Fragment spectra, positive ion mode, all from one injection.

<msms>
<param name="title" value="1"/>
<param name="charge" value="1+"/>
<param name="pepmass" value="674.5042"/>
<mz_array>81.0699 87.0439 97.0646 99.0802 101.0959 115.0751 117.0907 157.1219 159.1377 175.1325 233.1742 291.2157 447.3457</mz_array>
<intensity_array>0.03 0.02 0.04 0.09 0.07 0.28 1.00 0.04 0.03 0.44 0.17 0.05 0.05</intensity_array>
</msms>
[M+NH4]+ of C33H68O12, probably PPG (11), CC(O)COC(C)COC(C)COC(C)COC(C)COC(C)COC(C)COC(C)COC(C)COC(C)COC(C)CO. Likely class: Organooxygen compounds. Retention time: 9.6 min.
Assigned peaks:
- 291.2157 = C15H31O5+
- 233.1742 = C12H25O4+
- 175.1325 = C9H19O3+
- 157.1219 = C9H17O2+
- 117.0907 = C6H13O2+
- 115.0751 = C6H11O2+
- 101.0959 = C6H13O+
- 99.0802 = C6H11O+
- 97.0646 = C6H9O+
Possible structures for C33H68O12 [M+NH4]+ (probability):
- PPG (11), CC(O)COC(C)COC(C)COC(C)COC(C)COC(C)COC(C)COC(C)COC(C)COC(C)COC(C)CO, p=0.71
- something else, p=0.29

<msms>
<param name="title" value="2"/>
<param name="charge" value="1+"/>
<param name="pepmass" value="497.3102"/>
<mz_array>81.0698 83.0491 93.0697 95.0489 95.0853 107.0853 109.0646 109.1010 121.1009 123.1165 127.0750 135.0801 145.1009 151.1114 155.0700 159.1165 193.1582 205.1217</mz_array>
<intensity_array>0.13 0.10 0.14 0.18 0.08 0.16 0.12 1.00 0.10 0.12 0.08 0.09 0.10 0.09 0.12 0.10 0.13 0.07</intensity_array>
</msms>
Likely formula C27H44O8 ([M+H]+, ion C27H45O8+). Retention time: 9.6 min.
Assigned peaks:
- 205.1217 = C13H17O2+
- 193.1582 = C13H21O+
- 155.0700 = C8H11O3+
- 151.1114 = C10H15O+
- 135.0801 = C9H11O+
- 127.0750 = C7H11O2+
- 123.1165 = C9H15+
- 109.1010 = C8H13+
- 109.0646 = C7H9O+
- 107.0853 = C8H11+
- 95.0853 = C7H11+
- 95.0489 = C6H7O+
- 93.0697 = C7H9+
- 83.0491 = C5H7O+
- 81.0698 = C6H9+

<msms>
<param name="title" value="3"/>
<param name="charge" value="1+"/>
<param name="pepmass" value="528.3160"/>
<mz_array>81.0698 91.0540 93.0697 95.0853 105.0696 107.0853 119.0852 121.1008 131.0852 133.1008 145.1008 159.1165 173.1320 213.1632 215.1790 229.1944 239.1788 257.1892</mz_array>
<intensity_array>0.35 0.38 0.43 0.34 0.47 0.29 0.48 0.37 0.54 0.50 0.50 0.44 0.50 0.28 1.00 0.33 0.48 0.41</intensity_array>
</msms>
Ion formula probably C27H46NO9+. Retention time: 9.6 min.
Assigned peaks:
- 257.1892 = C18H25O+
- 239.1788 = C18H23+
- 229.1944 = C17H25+
- 215.1790 = C16H23+
- 213.1632 = C16H21+
- 173.1320 = C13H17+
- 131.0852 = C10H11+
- 119.0852 = C9H11+
- 107.0853 = C8H11+
- 105.0696 = C8H9+
- 95.0853 = C7H11+
- 93.0697 = C7H9+
- 91.0540 = C7H7+
- 81.0698 = C6H9+

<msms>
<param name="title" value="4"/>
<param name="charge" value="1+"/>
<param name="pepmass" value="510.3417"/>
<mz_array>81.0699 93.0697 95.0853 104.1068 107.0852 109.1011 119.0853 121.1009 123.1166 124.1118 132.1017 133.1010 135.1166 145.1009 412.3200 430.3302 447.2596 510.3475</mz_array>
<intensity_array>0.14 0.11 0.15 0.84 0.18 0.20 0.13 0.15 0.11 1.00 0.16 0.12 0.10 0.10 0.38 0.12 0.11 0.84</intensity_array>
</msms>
Ranked ion formulas (unconfirmed): C28H48NO7+ (score 0.88, explains 100%). If C28H48NO7+: main product ions: 430.3302 C27H44NO3+, 412.3200 C27H42NO2+, 135.1166 C10H15+, 132.1017 C6H14NO2+, 124.1118 C8H14N+, 123.1166 C9H15+, 119.0853 C9H11+, 109.1011 C8H13+, 107.0852 C8H11+, 104.1068 C5H14NO+, 95.0853 C7H11+, 93.0697 C7H9+, 81.0699 C6H9+. Retention time: 9.6 min.

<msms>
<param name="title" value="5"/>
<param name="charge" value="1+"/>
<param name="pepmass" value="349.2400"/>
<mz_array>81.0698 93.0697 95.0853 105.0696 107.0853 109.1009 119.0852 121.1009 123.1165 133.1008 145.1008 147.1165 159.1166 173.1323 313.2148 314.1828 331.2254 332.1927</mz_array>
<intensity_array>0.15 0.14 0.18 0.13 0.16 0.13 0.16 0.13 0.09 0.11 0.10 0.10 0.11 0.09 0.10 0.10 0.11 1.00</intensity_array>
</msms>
Fragments with one fitting formula: 173.1323 C13H17+, 147.1165 C11H15+, 123.1165 C9H15+, 119.0852 C9H11+, 109.1009 C8H13+, 107.0853 C8H11+, 105.0696 C8H9+, 95.0853 C7H11+, 93.0697 C7H9+, 81.0698 C6H9+. Retention time: 9.7 min.

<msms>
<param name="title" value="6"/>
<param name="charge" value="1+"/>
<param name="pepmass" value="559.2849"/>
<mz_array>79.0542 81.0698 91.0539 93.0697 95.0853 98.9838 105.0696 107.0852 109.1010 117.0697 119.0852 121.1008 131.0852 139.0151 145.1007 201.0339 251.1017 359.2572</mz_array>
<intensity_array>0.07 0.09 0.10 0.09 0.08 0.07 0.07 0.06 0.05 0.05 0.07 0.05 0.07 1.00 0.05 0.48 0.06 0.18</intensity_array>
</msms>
Ion formula probably C28H48O7PS+. Retention time: 9.7 min.
Assigned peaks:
- 359.2572 = C23H35O3+
- 139.0151 = C3H8O4P+
- 131.0852 = C10H11+
- 119.0852 = C9H11+
- 117.0697 = C9H9+
- 109.1010 = C8H13+
- 107.0852 = C8H11+
- 105.0696 = C8H9+
- 98.9838 = H4O4P+
- 95.0853 = C7H11+
- 93.0697 = C7H9+
- 91.0539 = C7H7+
- 81.0698 = C6H9+
- 79.0542 = C6H7+

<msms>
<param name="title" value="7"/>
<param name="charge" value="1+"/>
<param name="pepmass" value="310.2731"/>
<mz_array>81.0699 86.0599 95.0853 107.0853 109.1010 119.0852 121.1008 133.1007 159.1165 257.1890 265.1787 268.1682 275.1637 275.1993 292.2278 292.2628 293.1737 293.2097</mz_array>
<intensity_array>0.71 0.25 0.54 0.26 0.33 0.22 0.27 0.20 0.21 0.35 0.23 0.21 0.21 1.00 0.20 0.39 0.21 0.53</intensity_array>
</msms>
Ion formula probably C19H36NO2+. Retention time: 9.7 min.
Assigned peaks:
- 292.2628 = C19H34NO+ (loss of H2O)
- 119.0852 = C9H11+ (loss of C10H25NO2)
- 109.1010 = C8H13+
- 107.0853 = C8H11+
- 95.0853 = C7H11+
- 86.0599 = C4H8NO+
- 81.0699 = C6H9+
Possible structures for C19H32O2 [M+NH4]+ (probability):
- Androstane-3,17-diol, CC12CCC3C(CCC4CC(O)CCC43C)C1CCC2O, p=0.10
- something else, p=0.90

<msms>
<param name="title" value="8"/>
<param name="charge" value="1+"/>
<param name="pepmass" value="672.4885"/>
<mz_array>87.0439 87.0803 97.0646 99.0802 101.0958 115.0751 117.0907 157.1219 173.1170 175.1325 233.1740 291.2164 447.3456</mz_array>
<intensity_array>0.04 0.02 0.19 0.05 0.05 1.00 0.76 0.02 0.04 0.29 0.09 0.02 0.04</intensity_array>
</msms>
Likely formula C33H66O12 ([M+NH4]+, ion C33H70NO12+). Retention time: 9.7 min.
Assigned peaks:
- 233.1740 = C12H25O4+
- 175.1325 = C9H19O3+
- 173.1170 = C9H17O3+
- 117.0907 = C6H13O2+
- 115.0751 = C6H11O2+
- 101.0958 = C6H13O+
- 99.0802 = C6H11O+
- 97.0646 = C6H9O+
Possible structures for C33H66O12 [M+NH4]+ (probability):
- CC(O)COC(C)COC(C)COC(C)COC(C)COC(C)COC(C)COC(C)COC(C)COC(C)COCC1CO1 (in silico), p=0.13
- something else, p=0.87

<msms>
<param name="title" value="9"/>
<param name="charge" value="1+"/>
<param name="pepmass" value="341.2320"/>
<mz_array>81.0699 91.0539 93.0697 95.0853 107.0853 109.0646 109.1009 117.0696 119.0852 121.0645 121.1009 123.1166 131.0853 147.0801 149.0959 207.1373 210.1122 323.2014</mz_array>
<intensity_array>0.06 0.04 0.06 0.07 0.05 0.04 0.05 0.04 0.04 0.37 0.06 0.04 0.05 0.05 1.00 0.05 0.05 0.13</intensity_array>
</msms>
Ion formula probably C19H33O5+. Retention time: 9.8 min.
Assigned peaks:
- 207.1373 = C13H19O2+ (loss of C6H14O3)
- 149.0959 = C10H13O+ (loss of C9H20O4)
- 147.0801 = C10H11O+ (loss of C9H22O4)
- 131.0853 = C10H11+
- 121.0645 = C8H9O+
- 119.0852 = C9H11+
- 117.0696 = C9H9+
- 109.1009 = C8H13+
- 109.0646 = C7H9O+
- 107.0853 = C8H11+
- 95.0853 = C7H11+
- 93.0697 = C7H9+
- 91.0539 = C7H7+
- 81.0699 = C6H9+

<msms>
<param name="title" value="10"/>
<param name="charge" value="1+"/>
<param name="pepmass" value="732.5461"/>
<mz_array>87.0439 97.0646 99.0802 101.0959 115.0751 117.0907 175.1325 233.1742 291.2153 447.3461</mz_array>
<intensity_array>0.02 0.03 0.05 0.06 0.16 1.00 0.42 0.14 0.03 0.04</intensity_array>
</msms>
[M+NH4]+ of C36H74O13, probably PPG (12), CC(O)COC(C)COC(C)COC(C)COC(C)COC(C)COC(C)COC(C)COC(C)COC(C)COC(C)COC(C)CO. Likely class: Organooxygen compounds. Retention time: 9.8 min.
Assigned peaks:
- 233.1742 = C12H25O4+
- 175.1325 = C9H19O3+
- 117.0907 = C6H13O2+
- 115.0751 = C6H11O2+
- 101.0959 = C6H13O+
- 99.0802 = C6H11O+
Possible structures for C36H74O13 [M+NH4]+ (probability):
- PPG (12), CC(O)COC(C)COC(C)COC(C)COC(C)COC(C)COC(C)COC(C)COC(C)COC(C)COC(C)COC(C)CO, p=0.89
- something else, p=0.11

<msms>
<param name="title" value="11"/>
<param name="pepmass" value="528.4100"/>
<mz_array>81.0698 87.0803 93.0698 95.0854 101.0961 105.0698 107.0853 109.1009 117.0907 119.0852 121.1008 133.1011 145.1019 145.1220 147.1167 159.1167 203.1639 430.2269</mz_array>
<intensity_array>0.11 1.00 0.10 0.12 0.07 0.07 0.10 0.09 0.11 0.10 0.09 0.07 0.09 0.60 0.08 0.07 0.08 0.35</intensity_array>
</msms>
Tentatively CCOCC(C)OCC(C)OCC(C)OCC(C)OCC(C)OCC(C)OCC(C)OCC(C)O or a related isomer (C26H54O9, [M+NH4]+). Likely class: Organooxygen compounds. Retention time: 9.8 min.
Assigned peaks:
- 203.1639 = C11H23O3+
- 147.1167 = C11H15+
- 145.1220 = C8H17O2+
- 119.0852 = C9H11+
- 117.0907 = C6H13O2+
- 109.1009 = C8H13+
- 107.0853 = C8H11+
- 105.0698 = C8H9+
- 101.0961 = C6H13O+
- 95.0854 = C7H11+
- 93.0698 = C7H9+
- 87.0803 = C5H11O+
- 81.0698 = C6H9+
Possible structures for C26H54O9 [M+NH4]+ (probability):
- CCOCC(C)OCC(C)OCC(C)OCC(C)OCC(C)OCC(C)OCC(C)OCC(C)O, p=0.34
- CCOC(C)COC(C)COC(C)COC(C)COC(C)COC(C)COC(C)COC(C)CO, p=0.11
- CCC(C)C(O)OCCCOCCCOCCCOCCCOCCCOCCCOCCCO, p=0.04
- something else, p=0.51

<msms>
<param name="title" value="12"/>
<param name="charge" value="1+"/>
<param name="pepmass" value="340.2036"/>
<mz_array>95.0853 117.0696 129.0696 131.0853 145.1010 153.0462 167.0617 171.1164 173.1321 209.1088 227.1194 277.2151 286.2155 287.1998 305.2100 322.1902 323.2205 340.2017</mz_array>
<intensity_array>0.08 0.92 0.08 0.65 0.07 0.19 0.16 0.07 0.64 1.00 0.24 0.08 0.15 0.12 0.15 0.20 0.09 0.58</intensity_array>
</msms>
Likely formula C19H30ClNO2 ([M+H]+, ion C19H31ClNO2+). Retention time: 9.8 min.
Assigned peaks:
- 340.2017 = precursor
- 286.2155 = C19H28NO+ (loss of H3ClO)
- 277.2151 = C18H29O2+ (loss of CH2ClN)
- 227.1194 = C13H20ClO+ (loss of C6H11NO)
- 209.1088 = C13H18Cl+ (loss of C6H13NO2)
- 173.1321 = C13H17+ (loss of C6H14ClNO2)
- 171.1164 = C13H15+ (loss of C6H16ClNO2)
- 167.0617 = C10H12Cl+ (loss of C9H19NO2)
- 153.0462 = C9H10Cl+ (loss of C10H21NO2)
- 131.0853 = C10H11+
- 129.0696 = C10H9+
- 117.0696 = C9H9+
- 95.0853 = C7H11+

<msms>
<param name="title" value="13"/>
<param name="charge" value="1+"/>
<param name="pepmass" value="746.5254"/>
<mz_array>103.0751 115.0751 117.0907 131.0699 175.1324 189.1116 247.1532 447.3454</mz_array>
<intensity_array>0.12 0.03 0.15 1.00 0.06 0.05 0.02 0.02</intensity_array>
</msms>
Likely formula C36H72O14 ([M+NH4]+, ion C36H76NO14+). Retention time: 9.8 min.
Assigned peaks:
- 189.1116 = C9H17O4+
- 175.1324 = C9H19O3+
- 131.0699 = C6H11O3+
- 117.0907 = C6H13O2+
- 103.0751 = C5H11O2+
Possible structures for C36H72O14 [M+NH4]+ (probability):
- CC(O)COC(C)COC(C)COC(C)COC(C)COC(C)COC(C)COC(C)COC(C)COC(C)COC(C)COC(C)C(=O)O (in silico), p=0.10
- CC(O)COC(C)COC(C)COC(C)COC(C)COC(C)COC(C)COC(C)COC(C)COC(C)COC(C)COCCC(=O)O, p=0.05
- something else, p=0.85

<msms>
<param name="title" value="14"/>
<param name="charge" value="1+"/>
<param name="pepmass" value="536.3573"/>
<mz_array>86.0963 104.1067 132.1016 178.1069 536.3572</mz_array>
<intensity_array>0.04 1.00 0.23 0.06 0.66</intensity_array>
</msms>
Ion formula C30H50NO7+; adduct and structure open. A better scan would help confirm this. Retention time: 9.8 min.
Assigned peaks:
- 536.3572 = precursor
- 178.1069 = C7H16NO4+
- 132.1016 = C6H14NO2+
- 104.1067 = C5H14NO+
- 86.0963 = C5H12N+

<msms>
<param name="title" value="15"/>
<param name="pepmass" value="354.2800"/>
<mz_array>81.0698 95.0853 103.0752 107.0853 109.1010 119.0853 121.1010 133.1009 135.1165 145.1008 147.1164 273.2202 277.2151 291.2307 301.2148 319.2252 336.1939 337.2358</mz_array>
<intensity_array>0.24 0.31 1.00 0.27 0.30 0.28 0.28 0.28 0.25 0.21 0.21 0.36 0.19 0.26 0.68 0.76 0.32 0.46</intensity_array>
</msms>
Fragments with one fitting formula: 147.1164 C11H15+, 135.1165 C10H15+, 119.0853 C9H11+, 109.1010 C8H13+, 107.0853 C8H11+, 103.0752 C5H11O2+, 95.0853 C7H11+, 81.0698 C6H9+. Retention time: 9.9 min.
